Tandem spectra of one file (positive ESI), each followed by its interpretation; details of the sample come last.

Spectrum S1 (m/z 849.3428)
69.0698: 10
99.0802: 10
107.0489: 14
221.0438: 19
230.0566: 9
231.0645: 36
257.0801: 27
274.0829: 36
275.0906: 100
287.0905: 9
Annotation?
Low-mass fragments fit 107.0489 C7H7O+, 99.0802 C6H11O+, 69.0698 C5H9+. Observed at 7.6 min.

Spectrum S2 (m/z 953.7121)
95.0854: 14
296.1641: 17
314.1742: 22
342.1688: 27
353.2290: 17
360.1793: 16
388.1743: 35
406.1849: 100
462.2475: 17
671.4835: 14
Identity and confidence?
Low-mass fragments fit 95.0854 C7H11+. Observed at 10.7 min.

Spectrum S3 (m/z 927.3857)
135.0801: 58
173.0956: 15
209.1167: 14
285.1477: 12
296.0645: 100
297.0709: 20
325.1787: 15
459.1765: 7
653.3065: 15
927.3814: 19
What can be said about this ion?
Low-mass fragments fit 135.0801 C9H11O+. Observed at 7.6 min.

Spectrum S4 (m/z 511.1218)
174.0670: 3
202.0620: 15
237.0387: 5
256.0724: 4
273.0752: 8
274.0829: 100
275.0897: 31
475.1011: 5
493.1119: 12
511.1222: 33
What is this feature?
Tentative formulas, best first: C25H20N4NaO7+ (97% of fragment height). Neutral losses: H2O to 493.1119. Observed at 8.2 min.

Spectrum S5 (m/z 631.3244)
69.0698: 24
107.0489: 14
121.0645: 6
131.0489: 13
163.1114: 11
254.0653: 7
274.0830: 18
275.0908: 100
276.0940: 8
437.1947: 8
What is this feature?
Tentative formulas, best first: C30H51N2O10S+ (100% of fragment height). Low-mass fragments fit 163.1114 C11H15O+, 121.0645 C8H9O+, 107.0489 C7H7O+, 69.0698 C5H9+. Observed at 8.3 min.

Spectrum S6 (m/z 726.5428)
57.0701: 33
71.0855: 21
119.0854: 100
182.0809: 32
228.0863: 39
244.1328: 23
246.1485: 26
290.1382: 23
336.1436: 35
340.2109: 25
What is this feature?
Tentative formulas, best first: C41H77NO7P+ (100% of fragment height). The first would be C41H76NO7P as [M+H]+. Under C41H77NO7P+: fragments: 119.0854 C9H11+, 57.0701 C4H9+. Observed at 10.2 min.

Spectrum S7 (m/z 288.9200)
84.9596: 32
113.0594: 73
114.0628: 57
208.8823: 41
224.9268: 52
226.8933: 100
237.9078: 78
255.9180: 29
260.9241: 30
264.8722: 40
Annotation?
Likely inorganic or metal-containing ion. (p = 0.80). Observed at 12.2 min.

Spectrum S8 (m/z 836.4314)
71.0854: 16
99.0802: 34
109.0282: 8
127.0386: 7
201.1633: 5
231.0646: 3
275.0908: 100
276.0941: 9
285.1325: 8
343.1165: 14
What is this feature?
Low-mass fragments fit 127.0386 C6H7O3+, 109.0282 C6H5O2+, 99.0802 C6H11O+, 71.0854 C5H11+. Observed at 8.6 min.

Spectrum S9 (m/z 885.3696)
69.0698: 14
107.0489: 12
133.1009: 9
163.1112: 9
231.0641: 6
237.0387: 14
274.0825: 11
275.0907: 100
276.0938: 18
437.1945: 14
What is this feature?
Low-mass fragments fit 163.1112 C11H15O+, 133.1009 C10H13+, 107.0489 C7H7O+, 69.0698 C5H9+. Observed at 7.6 min.

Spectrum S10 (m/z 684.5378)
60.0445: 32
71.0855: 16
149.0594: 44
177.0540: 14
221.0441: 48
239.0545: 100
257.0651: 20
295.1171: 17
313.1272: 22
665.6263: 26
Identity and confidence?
Low-mass fragments fit 71.0855 C5H11+, 60.0445 C2H6NO+. Observed at 10.8 min.

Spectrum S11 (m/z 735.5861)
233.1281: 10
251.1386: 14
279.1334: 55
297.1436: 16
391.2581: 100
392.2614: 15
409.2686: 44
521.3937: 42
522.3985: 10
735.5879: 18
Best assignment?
Ion formula probably C43H79N2O7+. (p = 0.59). Observed at 10.6 min.

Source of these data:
Organism: Alternaria
MS platform: Q Exactive
Study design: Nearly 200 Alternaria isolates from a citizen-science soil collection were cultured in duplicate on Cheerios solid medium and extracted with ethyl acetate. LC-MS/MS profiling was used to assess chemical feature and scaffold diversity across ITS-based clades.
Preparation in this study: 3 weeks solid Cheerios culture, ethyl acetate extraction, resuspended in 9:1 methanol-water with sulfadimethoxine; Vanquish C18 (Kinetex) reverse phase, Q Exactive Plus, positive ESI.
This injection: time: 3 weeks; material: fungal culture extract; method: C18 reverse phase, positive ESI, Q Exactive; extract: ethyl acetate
Study: Chemical and Genetic Fungal Diversity
Keywords: LCMS, ALTERNARIA
